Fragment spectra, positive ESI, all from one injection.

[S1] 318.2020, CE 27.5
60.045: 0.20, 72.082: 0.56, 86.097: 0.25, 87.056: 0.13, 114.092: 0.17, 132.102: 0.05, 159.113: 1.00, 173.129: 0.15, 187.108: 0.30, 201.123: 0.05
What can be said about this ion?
Assigned ions: 187.108 C8H15N2O3+, 159.113 C7H15N2O2+, 72.082 C4H10N+. Tentatively Ser-Val-Leu, CC(C)CC(NC(=O)C(NC(=O)C(N)CO)C(C)C)C(=O)O or a related isomer (C14H27N3O5, [M+H]+). Likely class: Carboxylic acids and derivatives.
Chance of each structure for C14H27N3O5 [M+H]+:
- Ser-Val-Ile, CCC(C)C(NC(=O)C(NC(=O)C(N)CO)C(C)C)C(=O)O: 0.20
- Ser-Val-Leu, CC(C)CC(NC(=O)C(NC(=O)C(N)CO)C(C)C)C(=O)O: 0.15
- Ser-Leu-Val, CC(C)CC(NC(=O)C(N)CO)C(=O)NC(C(=O)O)C(C)C: 0.07
- other: 0.58

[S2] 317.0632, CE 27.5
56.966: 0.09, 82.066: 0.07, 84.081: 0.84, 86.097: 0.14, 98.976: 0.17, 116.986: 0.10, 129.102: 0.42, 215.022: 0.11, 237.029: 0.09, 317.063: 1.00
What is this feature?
Low-mass fragments fit 129.102 C6H13N2O+, 86.097 C5H12N+. No confident formula. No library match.

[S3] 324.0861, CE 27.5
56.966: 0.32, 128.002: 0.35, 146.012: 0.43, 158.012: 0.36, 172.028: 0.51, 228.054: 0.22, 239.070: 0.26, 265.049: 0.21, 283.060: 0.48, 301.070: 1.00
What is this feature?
No confident formula. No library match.

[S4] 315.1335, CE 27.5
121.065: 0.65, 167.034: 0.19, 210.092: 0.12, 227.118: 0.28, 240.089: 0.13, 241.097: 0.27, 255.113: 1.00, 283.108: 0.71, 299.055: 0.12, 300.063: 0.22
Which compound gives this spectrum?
Losses from the precursor: CH4O to 283.108, C2H4O2 to 255.113. Best ion formula, uncertain: C17H19N2O4+. This spectrum alone may not be enough to confirm it.
Chance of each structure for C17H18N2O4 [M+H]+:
- DMCM, CCc1c(C(=O)OC)ncc2[nH]c3cc(OC)c(OC)cc3c12: 0.11
- other: 0.89

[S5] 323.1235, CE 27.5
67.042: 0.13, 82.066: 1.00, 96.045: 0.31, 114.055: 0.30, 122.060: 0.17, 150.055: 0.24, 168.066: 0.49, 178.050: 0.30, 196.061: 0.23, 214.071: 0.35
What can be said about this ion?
Best ion formula, uncertain: C15H19N2O6+.

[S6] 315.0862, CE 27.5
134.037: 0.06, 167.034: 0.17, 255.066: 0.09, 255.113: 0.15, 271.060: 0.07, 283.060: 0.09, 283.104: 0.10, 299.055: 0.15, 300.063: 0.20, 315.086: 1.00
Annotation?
Losses from the precursor: CH4O to 283.060, C2H4O2 to 255.066. Peaks explained: 299.055 C16H11O6+, 255.066 C15H11O4+, 167.034 C8H7O4+. Tentatively 7,3'-Di-O-methylorobol, COc1cc(O)c2c(=O)c(-c3ccc(O)c(OC)c3)coc2c1 or a related isomer (C17H14O6, [M+H]+).

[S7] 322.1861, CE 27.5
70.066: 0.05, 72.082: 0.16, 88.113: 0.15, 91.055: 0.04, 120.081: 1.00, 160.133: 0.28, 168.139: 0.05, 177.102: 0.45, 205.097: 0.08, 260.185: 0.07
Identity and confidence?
Losses from the precursor: C6H10O5 to 160.133. Low-mass fragments fit 168.139 C10H18NO+, 160.133 C8H18NO2+, 120.081 C8H10N+. No confident formula. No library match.

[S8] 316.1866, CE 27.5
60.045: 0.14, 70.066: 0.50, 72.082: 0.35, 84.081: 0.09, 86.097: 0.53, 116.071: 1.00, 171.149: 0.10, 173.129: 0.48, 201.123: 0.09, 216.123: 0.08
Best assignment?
Tentatively Ser-Leu-Pro, CC(C)CC(NC(=O)C(N)CO)C(=O)N1CCCC1C(=O)O or a related isomer (C14H25N3O5, [M+H]+). Likely class: Carboxylic acids and derivatives.
Chance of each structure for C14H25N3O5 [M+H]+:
- Ser-Ile-Pro, CCC(C)C(NC(=O)C(N)CO)C(=O)N1CCCC1C(=O)O: 0.17
- Ser-Leu-Pro, CC(C)CC(NC(=O)C(N)CO)C(=O)N1CCCC1C(=O)O: 0.05
- Ile-Ser-Pro, CCC(C)C(N)C(=O)NC(CO)C(=O)N1CCCC1C(=O)O: 0.05
- other: 0.73

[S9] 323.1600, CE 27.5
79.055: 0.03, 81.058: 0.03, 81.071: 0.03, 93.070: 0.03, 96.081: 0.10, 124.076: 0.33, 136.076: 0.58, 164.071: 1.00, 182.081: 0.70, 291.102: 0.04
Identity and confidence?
Peaks explained: 182.081 C9H12NO3+, 164.071 C9H10NO2+, 136.076 C8H10NO+, 124.076 C7H10NO+, 96.081 C6H10N+. Best ion formula, uncertain: C16H23N2O5+.

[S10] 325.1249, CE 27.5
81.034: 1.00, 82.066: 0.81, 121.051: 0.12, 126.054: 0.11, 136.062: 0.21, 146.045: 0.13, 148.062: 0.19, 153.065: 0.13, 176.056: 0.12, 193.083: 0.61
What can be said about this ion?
Losses from the precursor: C5H8O4 to 193.083. Low-mass fragments fit 148.062 C6H6N5+, 146.045 C5H8NO4+, 136.062 C5H6N5+. No confident formula. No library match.

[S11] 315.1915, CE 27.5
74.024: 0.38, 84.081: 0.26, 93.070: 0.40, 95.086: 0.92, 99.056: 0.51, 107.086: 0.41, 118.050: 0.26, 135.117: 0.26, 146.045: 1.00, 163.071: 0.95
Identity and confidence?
Best ion formula, uncertain: C15H27N2O5+.

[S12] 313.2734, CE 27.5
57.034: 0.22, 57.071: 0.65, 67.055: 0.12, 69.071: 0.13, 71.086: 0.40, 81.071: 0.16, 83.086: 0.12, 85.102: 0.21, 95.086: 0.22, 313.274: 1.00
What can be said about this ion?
Likely the lipid MG 16:0 (C19H38O4, [M+H-H2O]+).

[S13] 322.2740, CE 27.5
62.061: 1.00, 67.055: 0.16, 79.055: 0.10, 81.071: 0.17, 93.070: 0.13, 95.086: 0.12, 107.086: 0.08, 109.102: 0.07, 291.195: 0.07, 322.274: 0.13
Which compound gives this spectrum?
Tentatively the lipid NAE 18:3 (C20H35NO2, [M+H]+).

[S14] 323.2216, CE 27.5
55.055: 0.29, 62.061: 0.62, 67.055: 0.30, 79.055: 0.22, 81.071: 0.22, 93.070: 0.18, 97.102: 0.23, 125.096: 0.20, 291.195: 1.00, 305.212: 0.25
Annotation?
Losses from the precursor: H2O to 305.212, CH4O to 291.195. Fragments: 291.195 C18H27O3+, 67.055 C5H7+, 55.055 C4H7+. Tentatively the lipid FA 18:4;O2 methyl ester (C19H30O4, [M+H]+).

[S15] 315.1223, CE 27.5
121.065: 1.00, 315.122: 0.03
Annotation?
Likely formula C18H18O5 ([M+H]+, ion C18H19O5+).
Chance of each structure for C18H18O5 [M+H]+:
- [2-(4-methoxyphenyl)acetyl] 2-(4-methoxyphenyl)acetate, COc1ccc(CC(=O)OC(=O)Cc2ccc(OC)cc2)cc1: 0.22
- other: 0.78

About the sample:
Study organism: Hemerocallis fulva
Mass spectrometer: Q Exactive
Title: Reference metabolome of Hemerocallis fulva, several tissues, redundant spectra removed
